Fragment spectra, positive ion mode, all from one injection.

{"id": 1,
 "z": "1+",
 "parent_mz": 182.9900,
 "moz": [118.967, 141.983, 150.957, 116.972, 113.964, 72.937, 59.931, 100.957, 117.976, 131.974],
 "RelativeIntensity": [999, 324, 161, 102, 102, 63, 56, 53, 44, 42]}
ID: Likely inorganic or metal-containing ion. (p = 0.80). Elutes at 9.1 min.

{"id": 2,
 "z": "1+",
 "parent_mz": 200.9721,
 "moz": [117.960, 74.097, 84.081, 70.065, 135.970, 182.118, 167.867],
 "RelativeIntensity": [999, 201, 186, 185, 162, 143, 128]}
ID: Likely inorganic or metal-containing ion. (p = 0.80). Elutes at 9.0 min.

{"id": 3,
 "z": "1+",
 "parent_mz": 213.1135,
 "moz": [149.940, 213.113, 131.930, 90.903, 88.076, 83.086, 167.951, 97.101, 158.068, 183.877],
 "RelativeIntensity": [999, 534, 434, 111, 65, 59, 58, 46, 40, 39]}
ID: Likely inorganic or metal-containing ion. (p = 0.80). Elutes at 9.0 min.

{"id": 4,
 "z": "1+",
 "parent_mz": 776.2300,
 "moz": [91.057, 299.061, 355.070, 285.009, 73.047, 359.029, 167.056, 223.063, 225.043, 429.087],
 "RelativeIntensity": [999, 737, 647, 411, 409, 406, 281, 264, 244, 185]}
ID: Likely siloxane background ion. (p = 0.95). Elutes at 9.6 min.

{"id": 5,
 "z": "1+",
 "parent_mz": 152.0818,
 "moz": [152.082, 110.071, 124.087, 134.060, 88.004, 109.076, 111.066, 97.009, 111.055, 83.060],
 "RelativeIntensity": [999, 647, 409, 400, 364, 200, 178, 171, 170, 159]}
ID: Best ion formula, uncertain: C7H10N3O+. (p = 0.72). Elutes at 9.5 min.
Assigned peaks: m/z 83.060 C4H7N2+; m/z 109.076 C6H9N2+; m/z 110.071 C5H8N3+; m/z 111.055 C5H7N2O+; m/z 124.087 C6H10N3+; m/z 152.082 C7H10N3O+ (precursor)

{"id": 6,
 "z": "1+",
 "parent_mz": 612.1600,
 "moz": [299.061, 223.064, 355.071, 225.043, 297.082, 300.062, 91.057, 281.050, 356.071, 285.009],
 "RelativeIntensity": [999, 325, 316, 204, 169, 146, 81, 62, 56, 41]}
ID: Likely siloxane background ion. (p = 0.95). Elutes at 9.5 min.

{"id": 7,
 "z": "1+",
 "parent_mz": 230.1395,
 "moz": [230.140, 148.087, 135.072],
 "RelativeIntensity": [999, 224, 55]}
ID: C12H16N5+; most likely C12H15N5 as [M+H]+. No structure assigned. This scan alone may not settle the call. (p = 0.82). Elutes at 9.5 min.
Assigned peaks: m/z 148.087 C8H10N3+; m/z 230.140 C12H16N5+ (precursor)

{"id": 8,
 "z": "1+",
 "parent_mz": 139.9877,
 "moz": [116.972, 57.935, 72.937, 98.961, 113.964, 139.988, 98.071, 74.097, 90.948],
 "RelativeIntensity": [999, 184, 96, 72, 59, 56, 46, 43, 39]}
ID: Likely nickel adduct ion: NiC4H6N2+. (p = 0.60). Elutes at 9.2 min.

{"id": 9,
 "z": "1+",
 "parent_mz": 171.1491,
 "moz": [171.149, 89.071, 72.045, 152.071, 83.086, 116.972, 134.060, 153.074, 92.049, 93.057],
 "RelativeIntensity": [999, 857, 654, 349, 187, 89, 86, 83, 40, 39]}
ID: Tentatively 3-Cyclohexyl-1,1-dimethylurea, CN(C)C(=O)NC1CCCCC1 (C9H18N2O, [M+H]+). (p = 0.68). Elutes at 9.5 min.
Assigned peaks: m/z 72.045 C3H6NO+; m/z 83.086 C6H11+; m/z 89.071 C3H9N2O+; m/z 92.049 C6H6N+; m/z 171.149 C9H19N2O+ (precursor)
Candidates for C9H18N2O [M+H]+, with the chance of each: 3-Cyclohexyl-1,1-dimethylurea, CN(C)C(=O)NC1CCCCC1, p=68%; other, p=32%

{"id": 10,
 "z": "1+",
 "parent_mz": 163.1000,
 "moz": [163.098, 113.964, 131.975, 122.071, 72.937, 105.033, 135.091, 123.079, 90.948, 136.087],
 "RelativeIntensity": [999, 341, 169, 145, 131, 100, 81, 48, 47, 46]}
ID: No annotation. Elutes at 9.5 min.

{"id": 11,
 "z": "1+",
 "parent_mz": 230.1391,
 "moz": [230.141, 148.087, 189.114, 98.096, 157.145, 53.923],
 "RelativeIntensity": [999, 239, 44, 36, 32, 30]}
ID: C12H16N5+; most likely C12H15N5 as [M+H]+. No structure assigned. This scan alone may not settle the call. (p = 0.75). Elutes at 9.0 min.
Assigned peaks: m/z 98.096 C6H12N+; m/z 148.087 C8H10N3+; m/z 189.114 C10H13N4+; m/z 230.141 C12H16N5+ (precursor)
Candidates for C12H15N5 [M+H]+, with the chance of each: Cc1cc(Nc2cc(C)nc(C)n2)nc(C)n1, p=23%; other, p=77%

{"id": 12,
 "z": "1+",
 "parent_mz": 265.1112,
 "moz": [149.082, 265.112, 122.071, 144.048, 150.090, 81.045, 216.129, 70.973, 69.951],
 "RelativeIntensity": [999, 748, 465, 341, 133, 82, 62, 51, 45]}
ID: [M]+ of C12H17N4OS, probably Thiamine, Cc1ncc(C[n+]2csc(CCO)c2C)c(N)n1. Class: Diazines. (p = 0.80). Elutes at 9.0 min.
Assigned peaks: m/z 81.045 C4H5N2+; m/z 122.071 C6H8N3+ (*Cc1cnc(C)nc1N); m/z 144.048 C6H10NOS+; m/z 149.082 C7H9N4+; m/z 150.090 C7H10N4+•; m/z 265.112 C12H17N4OS+ (precursor)
Candidates, with the chance of each: Thiamine, Cc1ncc(C[n+]2csc(CCO)c2C)c(N)n1 as [M]+, p=80%; Cc1nc(N)cc(C[n+]2csc(CCO)c2C)n1 as [M]+, p=7%; CC1=C(CCO)SC2Nc3nc(C)ncc3CN12 as [M+H]+, p=4%; other, p=9%

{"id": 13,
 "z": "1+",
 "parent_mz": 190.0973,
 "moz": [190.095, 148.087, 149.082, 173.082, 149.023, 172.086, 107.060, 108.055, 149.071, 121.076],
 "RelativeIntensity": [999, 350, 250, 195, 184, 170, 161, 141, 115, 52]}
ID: Losses from the precursor: H2O to 172.086, C2H2O to 148.087. Low-mass fragments fit 172.086 C10H10N3+, 149.082 C7H9N4+, 148.087 C8H10N3+, 121.076 C7H9N2+, 108.055 C5H6N3+, 107.060 C6H7N2+. Elutes at 9.3 min.

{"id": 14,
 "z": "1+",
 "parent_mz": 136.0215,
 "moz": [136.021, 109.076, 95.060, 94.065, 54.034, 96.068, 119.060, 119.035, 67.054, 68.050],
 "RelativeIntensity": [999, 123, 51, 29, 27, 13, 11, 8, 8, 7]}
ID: No confident match or formula. Elutes at 9.4 min.

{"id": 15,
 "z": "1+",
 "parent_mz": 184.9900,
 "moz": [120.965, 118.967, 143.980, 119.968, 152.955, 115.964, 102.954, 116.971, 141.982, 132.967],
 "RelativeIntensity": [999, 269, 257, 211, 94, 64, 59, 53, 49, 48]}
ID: Likely inorganic or metal-containing ion. (p = 0.80). Elutes at 9.6 min.

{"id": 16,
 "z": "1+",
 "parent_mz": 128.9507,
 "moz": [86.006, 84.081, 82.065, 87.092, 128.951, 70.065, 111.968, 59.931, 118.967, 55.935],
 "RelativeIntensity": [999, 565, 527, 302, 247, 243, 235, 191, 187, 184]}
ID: Likely inorganic or metal-containing ion. This scan alone may not settle the call. (p = 0.78). Elutes at 9.0 min.

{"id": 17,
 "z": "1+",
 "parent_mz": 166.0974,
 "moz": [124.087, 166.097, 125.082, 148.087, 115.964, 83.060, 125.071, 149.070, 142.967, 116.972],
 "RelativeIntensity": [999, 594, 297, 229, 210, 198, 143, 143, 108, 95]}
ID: C8H12N3O+; most likely C8H11N3O as [M+H]+. No structure assigned. (p = 0.85). Elutes at 9.2 min.
Assigned peaks: m/z 83.060 C4H7N2+; m/z 124.087 C6H10N3+; m/z 125.071 C6H9N2O+; m/z 148.087 C8H10N3+; m/z 149.070 C8H9N2O+; m/z 166.097 C8H12N3O+ (precursor)
Candidates for C8H11N3O [M+H]+, with the chance of each: N-(2,5-dimethylpyrimidin-4-yl)acetamide, CC(=O)Nc1nc(C)ncc1C (in silico), p=9%; CC(=O)Nc1cnc(C)nc1C (in silico), p=4%; CC(=O)Nc1nc(C)cnc1C (in silico), p=4%; other, p=83%

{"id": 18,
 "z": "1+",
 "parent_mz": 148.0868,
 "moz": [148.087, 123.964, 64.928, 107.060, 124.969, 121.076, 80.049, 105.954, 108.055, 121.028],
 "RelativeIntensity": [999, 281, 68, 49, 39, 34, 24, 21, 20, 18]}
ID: C8H10N3+; most likely C8H9N3 as [M+H]+. No structure assigned. Elutes at 9.1 min.

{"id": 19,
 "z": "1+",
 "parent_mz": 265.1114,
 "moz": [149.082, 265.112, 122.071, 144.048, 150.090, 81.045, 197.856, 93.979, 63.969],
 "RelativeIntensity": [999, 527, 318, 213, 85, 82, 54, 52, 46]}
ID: [M]+ of C12H17N4OS, probably Thiamine, Cc1ncc(C[n+]2csc(CCO)c2C)c(N)n1. Class: Diazines. (p = 0.80). Elutes at 9.6 min.
Assigned peaks: m/z 81.045 C4H5N2+; m/z 122.071 C6H8N3+ (*Cc1cnc(C)nc1N); m/z 144.048 C6H10NOS+; m/z 149.082 C7H9N4+; m/z 265.112 C12H17N4OS+ (precursor)
Candidates, with the chance of each: Thiamine, Cc1ncc(C[n+]2csc(CCO)c2C)c(N)n1 as [M]+, p=80%; Cc1nc(N)cc(C[n+]2csc(CCO)c2C)n1 as [M]+, p=7%; CC1=C(CCO)SC2Nc3nc(C)ncc3CN12 as [M+H]+, p=4%; other, p=9%

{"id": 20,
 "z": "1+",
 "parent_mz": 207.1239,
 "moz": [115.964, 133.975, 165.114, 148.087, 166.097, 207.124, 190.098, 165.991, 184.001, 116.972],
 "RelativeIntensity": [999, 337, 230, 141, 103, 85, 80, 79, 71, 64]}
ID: Composition C10H15N4O+; not identified further. Another ion of the same compound would help confirm this. Some main peaks are unassigned, so the spectrum may be mixed. Elutes at 9.3 min.

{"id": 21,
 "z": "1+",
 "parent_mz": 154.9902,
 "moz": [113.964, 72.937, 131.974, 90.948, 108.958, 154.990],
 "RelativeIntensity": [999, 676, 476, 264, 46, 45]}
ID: Likely inorganic or metal-containing ion. (p = 0.80). Elutes at 9.0 min.

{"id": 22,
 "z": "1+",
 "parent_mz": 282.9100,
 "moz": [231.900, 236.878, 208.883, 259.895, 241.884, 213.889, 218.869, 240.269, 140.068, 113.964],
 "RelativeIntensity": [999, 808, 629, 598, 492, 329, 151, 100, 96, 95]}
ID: Likely inorganic or metal-containing ion. (p = 0.80). Elutes at 9.2 min.

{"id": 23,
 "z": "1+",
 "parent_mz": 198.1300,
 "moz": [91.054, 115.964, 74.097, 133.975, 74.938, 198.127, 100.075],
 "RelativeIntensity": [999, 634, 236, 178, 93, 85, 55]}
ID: Low-mass fragments fit 74.097 C4H12N+. Elutes at 9.0 min.

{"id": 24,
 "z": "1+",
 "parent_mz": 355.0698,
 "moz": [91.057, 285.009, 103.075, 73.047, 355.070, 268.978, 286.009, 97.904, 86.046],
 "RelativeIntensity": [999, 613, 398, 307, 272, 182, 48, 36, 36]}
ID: Likely siloxane background ion. (p = 0.95). Elutes at 9.5 min.

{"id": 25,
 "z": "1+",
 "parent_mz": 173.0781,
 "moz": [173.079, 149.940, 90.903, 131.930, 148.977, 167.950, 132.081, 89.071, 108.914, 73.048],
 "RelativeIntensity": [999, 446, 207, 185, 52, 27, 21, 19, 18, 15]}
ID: Likely inorganic or metal-containing ion. (p = 0.80). Elutes at 9.1 min.

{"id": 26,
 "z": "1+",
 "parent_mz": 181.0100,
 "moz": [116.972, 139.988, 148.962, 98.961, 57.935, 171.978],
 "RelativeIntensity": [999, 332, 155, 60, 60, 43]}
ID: Likely inorganic or metal-containing ion. (p = 0.80). Elutes at 9.5 min.

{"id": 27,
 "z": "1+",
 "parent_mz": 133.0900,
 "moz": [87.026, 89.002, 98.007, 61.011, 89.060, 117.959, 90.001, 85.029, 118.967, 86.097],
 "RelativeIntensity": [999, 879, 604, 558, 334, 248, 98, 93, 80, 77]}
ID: No confident match or formula. Elutes at 9.4 min.

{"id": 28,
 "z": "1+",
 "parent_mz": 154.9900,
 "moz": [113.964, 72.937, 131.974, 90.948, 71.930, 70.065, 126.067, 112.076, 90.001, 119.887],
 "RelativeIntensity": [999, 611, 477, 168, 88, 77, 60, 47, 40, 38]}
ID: Likely inorganic or metal-containing ion. (p = 0.80). Elutes at 9.6 min.

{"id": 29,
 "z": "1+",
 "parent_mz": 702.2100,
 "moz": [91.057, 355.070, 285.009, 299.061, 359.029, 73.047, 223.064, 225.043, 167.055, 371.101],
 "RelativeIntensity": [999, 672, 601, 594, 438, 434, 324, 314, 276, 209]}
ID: Likely siloxane background ion. (p = 0.95). Elutes at 9.3 min.

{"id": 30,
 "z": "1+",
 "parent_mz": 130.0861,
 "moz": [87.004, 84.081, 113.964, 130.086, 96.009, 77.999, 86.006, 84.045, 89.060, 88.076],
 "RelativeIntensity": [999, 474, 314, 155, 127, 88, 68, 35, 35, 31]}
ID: Best ion formula, uncertain: C6H12NO2+. Some main peaks are unassigned, so the spectrum may be mixed. Elutes at 9.3 min.

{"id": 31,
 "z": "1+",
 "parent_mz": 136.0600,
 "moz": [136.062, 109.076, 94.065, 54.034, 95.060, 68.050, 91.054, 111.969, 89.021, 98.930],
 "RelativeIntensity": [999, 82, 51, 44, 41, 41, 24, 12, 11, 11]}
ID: Best ion formula, uncertain: C5H6N5+. Elutes at 9.6 min.

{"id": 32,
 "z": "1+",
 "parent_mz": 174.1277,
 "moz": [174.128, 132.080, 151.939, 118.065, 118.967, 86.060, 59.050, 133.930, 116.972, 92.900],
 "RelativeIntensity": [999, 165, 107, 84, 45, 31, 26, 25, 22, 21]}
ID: Tentatively 2,2,4-Trimethyl-1,2-dihydroquinoline, CC1=CC(C)(C)Nc2ccccc21 (C12H15N, [M+H]+). Elutes at 9.5 min.

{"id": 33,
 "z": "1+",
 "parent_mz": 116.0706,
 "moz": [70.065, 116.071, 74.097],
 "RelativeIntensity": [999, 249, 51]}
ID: [M+H]+ of C5H9NO2, probably Proline, O=C(O)C1CCCN1. Class: Carboxylic acids and derivatives. (p = 0.79). Elutes at 9.5 min.
Assigned peaks: m/z 70.065 C4H8N+ pyrrolinium (proline/pyrrolidine immonium); m/z 116.071 C5H10NO2+ (precursor)
Candidates for C5H9NO2 [M+H]+, with the chance of each: Proline, O=C(O)C1CCCN1, p=79%; 2-(prop-1-enylamino)acetic acid, CC=CNCC(=O)O, p=3%; other, p=18%

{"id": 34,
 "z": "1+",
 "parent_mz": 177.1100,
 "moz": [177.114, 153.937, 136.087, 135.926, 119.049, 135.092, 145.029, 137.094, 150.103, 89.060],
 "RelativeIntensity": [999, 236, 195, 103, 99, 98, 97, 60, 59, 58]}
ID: No annotation. Elutes at 9.0 min.

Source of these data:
Source given for the study: C57BL/6N
Acquired on: Q Exactive
This injection: latitude and longitude as deposited: 42.06 N, 87.67 W; material: control food; method: C18 reverse phase, positive mode, Q Exactive; extract: methanol-water (1:1); time: pre sleep deprivation
Data set: ONR Primary - Stool
MassIVE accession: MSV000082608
